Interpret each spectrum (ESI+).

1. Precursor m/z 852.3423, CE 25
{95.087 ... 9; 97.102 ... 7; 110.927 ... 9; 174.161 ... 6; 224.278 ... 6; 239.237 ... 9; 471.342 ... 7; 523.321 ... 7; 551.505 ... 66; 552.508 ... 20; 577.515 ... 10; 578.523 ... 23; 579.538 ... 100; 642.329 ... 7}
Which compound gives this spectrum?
Fragments with one fitting formula: 97.102 C7H13+, 95.087 C7H11+. Formula: undetermined. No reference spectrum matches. The spectrum may be mixed. RT 1044 s.

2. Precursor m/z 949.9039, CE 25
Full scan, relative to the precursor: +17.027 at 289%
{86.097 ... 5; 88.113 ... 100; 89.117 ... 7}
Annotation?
Composition C60H118NO6+; not identified further. What was isolated is the M+1 isotope of that ion. RT 1055 s.

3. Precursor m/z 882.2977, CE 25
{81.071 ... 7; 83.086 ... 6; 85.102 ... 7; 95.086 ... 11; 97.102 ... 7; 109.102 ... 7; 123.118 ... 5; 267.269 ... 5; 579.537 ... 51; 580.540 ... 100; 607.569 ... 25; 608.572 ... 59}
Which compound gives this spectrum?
Fragments with one fitting formula: 109.102 C8H13+, 97.102 C7H13+, 95.086 C7H11+, 85.102 C6H13+, 83.086 C6H11+, 81.071 C6H9+. Formula: undetermined. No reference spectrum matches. The spectrum may be mixed. RT 1058 s.

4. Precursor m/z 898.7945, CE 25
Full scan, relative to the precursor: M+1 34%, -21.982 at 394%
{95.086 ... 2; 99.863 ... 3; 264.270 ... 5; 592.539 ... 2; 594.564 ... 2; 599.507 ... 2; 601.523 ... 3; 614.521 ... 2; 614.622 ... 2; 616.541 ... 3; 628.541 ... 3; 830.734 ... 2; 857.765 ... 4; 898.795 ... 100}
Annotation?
Composition C56H106NaO6+; not identified further. What was isolated is the M+1 isotope of that ion. RT 1050 s.

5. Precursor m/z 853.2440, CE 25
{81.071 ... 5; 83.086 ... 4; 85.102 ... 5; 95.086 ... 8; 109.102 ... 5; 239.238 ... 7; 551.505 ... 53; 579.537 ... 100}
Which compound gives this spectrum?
Fragments with one fitting formula: 109.102 C8H13+, 95.086 C7H11+. Formula: undetermined. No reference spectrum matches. The spectrum may be mixed. RT 1043 s.

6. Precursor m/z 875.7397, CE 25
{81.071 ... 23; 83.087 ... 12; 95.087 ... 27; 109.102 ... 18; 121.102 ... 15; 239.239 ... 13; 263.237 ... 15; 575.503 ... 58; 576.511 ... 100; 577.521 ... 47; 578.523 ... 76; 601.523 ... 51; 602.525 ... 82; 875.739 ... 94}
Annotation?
Fragments with one fitting formula: 121.102 C9H13+, 109.102 C8H13+, 95.087 C7H11+, 83.087 C6H11+, 81.071 C6H9+. Formula: undetermined. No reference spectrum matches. RT 1044 s.

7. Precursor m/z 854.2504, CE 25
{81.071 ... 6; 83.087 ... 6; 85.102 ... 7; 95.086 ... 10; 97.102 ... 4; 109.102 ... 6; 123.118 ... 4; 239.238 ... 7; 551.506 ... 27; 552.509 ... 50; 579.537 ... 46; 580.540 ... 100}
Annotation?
Fragments with one fitting formula: 109.102 C8H13+, 95.086 C7H11+, 85.102 C6H13+, 83.087 C6H11+, 81.071 C6H9+. Formula: undetermined. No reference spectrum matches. The spectrum may be mixed. RT 1044 s.

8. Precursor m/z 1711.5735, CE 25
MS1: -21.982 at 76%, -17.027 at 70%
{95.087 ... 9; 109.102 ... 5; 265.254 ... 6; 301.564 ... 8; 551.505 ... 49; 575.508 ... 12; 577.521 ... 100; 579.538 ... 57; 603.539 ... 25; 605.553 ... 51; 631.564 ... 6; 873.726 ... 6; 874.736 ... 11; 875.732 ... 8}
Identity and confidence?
Ion formula probably C108H208NO12+. Another ion of the same compound would help confirm this. Some main peaks are unassigned, so the spectrum may be mixed. RT 1040 s.

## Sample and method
Source: Mus musculus
Mass spectrometer: Thermo Q Exactive Plus Orbitrap
Method: positive mode, reversed phase C18
Genotype: wild type
Time: 16 weeks
Treatment: high-fat diet
Material: liver
Run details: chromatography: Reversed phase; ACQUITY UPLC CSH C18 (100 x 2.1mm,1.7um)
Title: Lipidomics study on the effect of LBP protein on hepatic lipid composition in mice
